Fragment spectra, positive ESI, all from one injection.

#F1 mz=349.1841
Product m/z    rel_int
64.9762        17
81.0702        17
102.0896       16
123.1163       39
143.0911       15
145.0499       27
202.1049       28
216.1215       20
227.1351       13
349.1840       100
Small ions: 123.1163 C9H15+, 81.0702 C6H9+. It comes off at 11.0 min.

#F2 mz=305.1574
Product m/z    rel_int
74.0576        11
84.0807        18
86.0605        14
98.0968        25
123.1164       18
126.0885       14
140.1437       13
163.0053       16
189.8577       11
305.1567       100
Small ions: 140.1437 C9H18N+, 123.1164 C9H15+, 98.0968 C6H12N+, 86.0605 C4H8NO+, 84.0807 C5H10N+. Often a marker: 84.0807 (lysine or pipecolate immonium); isomers are possible. It comes off at 10.9 min.

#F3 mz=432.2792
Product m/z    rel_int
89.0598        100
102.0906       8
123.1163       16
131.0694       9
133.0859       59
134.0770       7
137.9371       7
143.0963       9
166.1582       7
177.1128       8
Best ion formula, uncertain: C18H42NO10+. It comes off at 10.7 min.
Fragment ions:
- m/z 89.0598 C4H9O2+
- m/z 102.0906 C5H12NO+
- m/z 123.1163 C9H15+
- m/z 131.0694 C6H11O3+
- m/z 133.0859 C6H13O3+
- m/z 166.1582 C11H20N+
- m/z 177.1128 C8H17O4+

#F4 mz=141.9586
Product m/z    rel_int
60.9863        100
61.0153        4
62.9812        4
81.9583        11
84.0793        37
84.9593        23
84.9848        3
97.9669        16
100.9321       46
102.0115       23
Likely inorganic or metal-containing ion. It comes off at 11.0 min.

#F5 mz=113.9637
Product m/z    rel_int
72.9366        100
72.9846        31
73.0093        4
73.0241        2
Likely inorganic or metal-containing ion. This scan alone may not settle the call. It comes off at 11.0 min.

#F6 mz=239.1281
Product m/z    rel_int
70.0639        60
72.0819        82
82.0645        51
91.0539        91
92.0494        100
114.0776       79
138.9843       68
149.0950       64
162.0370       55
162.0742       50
Small ions: 92.0494 C6H6N+, 91.0539 C7H7+. Often a marker: 91.0539 (benzyl or tropylium); isomers are possible. It comes off at 11.0 min.

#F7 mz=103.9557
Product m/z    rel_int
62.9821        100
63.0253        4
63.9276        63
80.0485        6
Likely inorganic or metal-containing ion. It comes off at 10.6 min.

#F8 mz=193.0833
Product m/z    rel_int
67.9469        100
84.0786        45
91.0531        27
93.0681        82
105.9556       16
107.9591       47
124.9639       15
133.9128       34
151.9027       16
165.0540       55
Best ion formula, uncertain: C9H14NaO3+. This ion alone may not settle the call. Much of the strong signal is not assigned to this ion. It comes off at 10.6 min.

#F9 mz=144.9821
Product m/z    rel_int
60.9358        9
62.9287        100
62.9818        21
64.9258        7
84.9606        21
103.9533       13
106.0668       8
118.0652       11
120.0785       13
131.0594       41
Likely inorganic or metal-containing ion. This scan alone may not settle the call. It comes off at 10.8 min.

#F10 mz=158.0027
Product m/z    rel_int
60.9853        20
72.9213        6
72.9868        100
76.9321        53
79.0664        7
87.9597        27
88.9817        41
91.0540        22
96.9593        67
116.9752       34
Likely inorganic or metal-containing ion. It comes off at 10.9 min.

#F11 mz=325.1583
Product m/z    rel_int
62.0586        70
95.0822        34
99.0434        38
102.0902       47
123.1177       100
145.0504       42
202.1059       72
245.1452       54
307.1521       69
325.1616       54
Small ions: 123.1177 C9H15+. It comes off at 10.9 min.

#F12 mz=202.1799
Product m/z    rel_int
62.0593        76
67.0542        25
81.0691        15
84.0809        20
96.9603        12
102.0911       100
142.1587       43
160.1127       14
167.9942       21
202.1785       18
Likely 4-Hydroxy-1-(2-hydroxyethyl)-2,2,6,6-tetramethylpiperidine, CC1(C)CC(O)CC(C)(C)N1CCO (C11H23NO2, [M+H]+). It comes off at 10.8 min.
Chance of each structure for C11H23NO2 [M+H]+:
- 4-Hydroxy-1-(2-hydroxyethyl)-2,2,6,6-tetramethylpiperidine, CC1(C)CC(O)CC(C)(C)N1CCO, p=0.81
- something else, p=0.19
Fragment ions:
- m/z 62.0593 C2H8NO+
- m/z 67.0542 C5H7+
- m/z 81.0691 C6H9+
- m/z 84.0809 C5H10N+ tetrahydropyridinium (piperidine type)
- m/z 102.0911 C5H12NO+
- m/z 142.1587 C9H20N+ loss of C2H4O2
- m/z 202.1785 C11H24NO2+ (precursor)

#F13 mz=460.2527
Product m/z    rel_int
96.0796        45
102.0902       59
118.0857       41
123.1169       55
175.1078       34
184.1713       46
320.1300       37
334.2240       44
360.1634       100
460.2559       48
Small ions: 123.1169 C9H15+, 118.0857 C5H12NO2+. It comes off at 11.0 min.

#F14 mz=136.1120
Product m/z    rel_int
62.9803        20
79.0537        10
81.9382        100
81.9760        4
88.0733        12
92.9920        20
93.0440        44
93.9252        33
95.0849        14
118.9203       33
Best ion formula, uncertain: C9H14N+. Much of the strong signal is not assigned to this ion. It comes off at 10.7 min.

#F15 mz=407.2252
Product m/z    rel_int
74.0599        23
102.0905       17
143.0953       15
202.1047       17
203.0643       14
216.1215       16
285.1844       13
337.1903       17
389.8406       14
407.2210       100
Small ions: 74.0599 C3H8NO+. It comes off at 11.1 min.

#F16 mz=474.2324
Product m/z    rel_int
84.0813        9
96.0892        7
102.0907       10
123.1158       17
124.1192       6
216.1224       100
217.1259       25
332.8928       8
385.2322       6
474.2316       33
Small ions: 123.1158 C9H15+, 84.0813 C5H10N+. It comes off at 10.6 min.

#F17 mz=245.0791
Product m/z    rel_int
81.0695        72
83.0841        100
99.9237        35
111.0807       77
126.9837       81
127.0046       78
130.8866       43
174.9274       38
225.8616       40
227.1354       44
Small ions: 111.0807 C7H11O+, 81.0695 C6H9+. It comes off at 10.9 min.

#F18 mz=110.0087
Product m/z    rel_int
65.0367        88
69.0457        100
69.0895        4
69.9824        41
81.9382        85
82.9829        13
Likely inorganic or metal-containing ion. This scan alone may not settle the call. It comes off at 10.9 min.

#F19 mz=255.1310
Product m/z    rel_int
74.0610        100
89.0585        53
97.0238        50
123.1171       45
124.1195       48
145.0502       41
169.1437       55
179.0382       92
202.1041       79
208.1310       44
Small ions: 74.0610 C3H8NO+. It comes off at 11.0 min.

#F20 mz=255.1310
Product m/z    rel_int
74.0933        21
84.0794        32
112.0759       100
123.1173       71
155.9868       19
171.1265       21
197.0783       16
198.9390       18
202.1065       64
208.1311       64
Best ion formula, uncertain: C10H20N2NaO4+. It comes off at 10.5 min.

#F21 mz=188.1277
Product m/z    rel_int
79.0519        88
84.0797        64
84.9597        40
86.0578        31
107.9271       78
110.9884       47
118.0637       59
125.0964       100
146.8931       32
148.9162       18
Best ion formula, uncertain: C9H18NO3+. Much of the strong signal is not assigned to this ion. It comes off at 10.8 min.

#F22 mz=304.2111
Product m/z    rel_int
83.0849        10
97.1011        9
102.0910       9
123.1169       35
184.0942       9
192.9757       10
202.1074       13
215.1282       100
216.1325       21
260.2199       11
C15H30NO5+; most likely C15H30NO5 as [M]+. No structure assigned. This scan alone may not settle the call. It comes off at 10.6 min.
Chance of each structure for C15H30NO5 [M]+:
- C[N+](C)(CCO)CCOC(=O)CCCCCCCC(=O)O (in silico), p=0.13
- something else, p=0.87
Fragment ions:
- m/z 83.0849 C6H11+
- m/z 97.1011 C7H13+
- m/z 102.0910 C5H12NO+
- m/z 123.1169 C9H15+
- m/z 202.1074 C9H16NO4+
- m/z 215.1282 C11H19O4+ loss of C4H11NO

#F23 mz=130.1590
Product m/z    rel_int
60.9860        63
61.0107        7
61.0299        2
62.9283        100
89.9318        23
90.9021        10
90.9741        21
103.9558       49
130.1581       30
Best ion formula, uncertain: C8H20N+. Much of the strong signal is not assigned to this ion. It comes off at 10.7 min.

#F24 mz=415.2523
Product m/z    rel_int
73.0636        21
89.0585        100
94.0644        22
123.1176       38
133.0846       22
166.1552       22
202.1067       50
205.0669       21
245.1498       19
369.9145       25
Small ions: 123.1176 C9H15+, 94.0644 C6H8N+. It comes off at 10.8 min.

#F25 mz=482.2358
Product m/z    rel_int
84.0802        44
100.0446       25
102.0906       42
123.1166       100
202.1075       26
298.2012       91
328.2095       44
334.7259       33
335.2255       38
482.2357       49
Small ions: 123.1166 C9H15+, 84.0802 C5H10N+. Often a marker: 84.0802 (lysine or pipecolate immonium); isomers are possible. It comes off at 10.6 min.

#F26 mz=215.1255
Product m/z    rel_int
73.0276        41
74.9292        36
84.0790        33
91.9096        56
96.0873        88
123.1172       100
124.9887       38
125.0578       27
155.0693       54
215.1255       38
Small ions: 73.0276 C3H5O2+. It comes off at 10.8 min.

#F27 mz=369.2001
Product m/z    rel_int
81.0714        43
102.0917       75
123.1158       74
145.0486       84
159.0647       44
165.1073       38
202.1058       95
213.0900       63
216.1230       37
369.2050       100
Small ions: 102.0917 C5H12NO+. It comes off at 11.0 min.

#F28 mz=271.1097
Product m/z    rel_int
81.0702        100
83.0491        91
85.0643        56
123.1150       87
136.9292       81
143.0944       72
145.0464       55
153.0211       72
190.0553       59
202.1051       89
Small ions: 81.0702 C6H9+. It comes off at 10.7 min.

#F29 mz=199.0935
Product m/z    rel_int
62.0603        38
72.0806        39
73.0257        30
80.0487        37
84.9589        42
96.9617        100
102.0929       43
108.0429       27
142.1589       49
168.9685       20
Small ions: 80.0487 C5H6N+, 62.0603 C2H8NO+. It comes off at 10.6 min.

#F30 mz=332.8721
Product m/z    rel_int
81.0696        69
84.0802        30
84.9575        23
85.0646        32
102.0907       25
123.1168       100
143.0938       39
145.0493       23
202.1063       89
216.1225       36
Small ions: 123.1168 C9H15+, 84.0802 C5H10N+, 81.0696 C6H9+. Often a marker: 84.0802 (lysine or pipecolate immonium); isomers are possible. It comes off at 11.0 min.

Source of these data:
Source: Homo sapiens
Acquired on: 6540 Q-TOF LC/MS
Treatment: IL-12/IL-18 plus anti-CD3/CD28
Material: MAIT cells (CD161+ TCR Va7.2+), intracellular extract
Time: 16 h
Data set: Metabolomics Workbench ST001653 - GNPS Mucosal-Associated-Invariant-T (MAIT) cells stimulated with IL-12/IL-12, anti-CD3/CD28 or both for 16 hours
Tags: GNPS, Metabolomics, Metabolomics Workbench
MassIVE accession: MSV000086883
